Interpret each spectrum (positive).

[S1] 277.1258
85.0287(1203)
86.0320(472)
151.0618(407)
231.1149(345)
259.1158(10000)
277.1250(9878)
Mass differences fit H2O to 259.1158. By mass alone: 85.0287 C4H5O2+. Formula candidates: C16H21O2S+ (46% of fragment height). It comes off at 131 s.

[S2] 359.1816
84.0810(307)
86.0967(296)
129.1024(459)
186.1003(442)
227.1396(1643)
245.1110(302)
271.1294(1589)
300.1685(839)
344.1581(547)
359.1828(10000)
Best ion formula, uncertain: C16H27N2O7+. A better scan would help confirm this. (p = 0.72). It comes off at 135 s.
Assigned peaks: 84.0810: C5H10N+; 86.0967: C5H12N+; 129.1024: C6H13N2O+; 227.1396: C11H19N2O3+; 271.1294: C12H19N2O5+; 300.1685: C14H24N2O5+•; 344.1581: C15H24N2O7+•; 359.1828: C16H27N2O7+ (precursor)

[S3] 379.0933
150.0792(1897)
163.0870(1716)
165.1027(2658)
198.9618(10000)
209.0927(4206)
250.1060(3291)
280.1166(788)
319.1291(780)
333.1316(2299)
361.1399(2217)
By mass alone: 165.1027 C9H13N2O+. Formula candidates: C18H17F2N2O3S+ (57% of fragment height). It comes off at 178 s.

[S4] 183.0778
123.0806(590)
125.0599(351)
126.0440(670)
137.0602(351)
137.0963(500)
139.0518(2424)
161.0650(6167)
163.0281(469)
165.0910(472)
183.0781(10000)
By mass alone: 137.0602 C8H9O2+, 125.0599 C7H9O2+. It comes off at 196 s.

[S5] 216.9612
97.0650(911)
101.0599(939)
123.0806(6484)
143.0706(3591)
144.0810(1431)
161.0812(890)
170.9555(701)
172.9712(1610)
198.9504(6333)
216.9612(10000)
Best ion formula, uncertain: C6H6BrN2O2+. The call may need more than this one scan. It comes off at 200 s.

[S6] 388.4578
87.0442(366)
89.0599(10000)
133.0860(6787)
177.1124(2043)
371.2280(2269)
By mass alone: 89.0599 C4H9O2+. Possible markers: 89.0599 (polyethylene glycol unit). It comes off at 215 s.

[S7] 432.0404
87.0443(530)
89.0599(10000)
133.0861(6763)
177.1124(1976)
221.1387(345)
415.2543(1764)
By mass alone: 89.0599 C4H9O2+, 87.0443 C4H7O2+. Possible markers: 89.0599 (polyethylene glycol unit). Formula candidates: C14H19NNaO9S2+ (71% of fragment height). It comes off at 231 s.

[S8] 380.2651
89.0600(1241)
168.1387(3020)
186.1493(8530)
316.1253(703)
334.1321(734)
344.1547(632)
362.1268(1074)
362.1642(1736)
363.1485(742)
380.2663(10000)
By mass alone: 168.1387 C10H18NO+, 89.0600 C4H9O2+. Formula candidates: C18H38NO7+ (44% of fragment height). It comes off at 241 s.

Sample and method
Source given for the study: environmental samples
MS platform: Q Exactive
Preparation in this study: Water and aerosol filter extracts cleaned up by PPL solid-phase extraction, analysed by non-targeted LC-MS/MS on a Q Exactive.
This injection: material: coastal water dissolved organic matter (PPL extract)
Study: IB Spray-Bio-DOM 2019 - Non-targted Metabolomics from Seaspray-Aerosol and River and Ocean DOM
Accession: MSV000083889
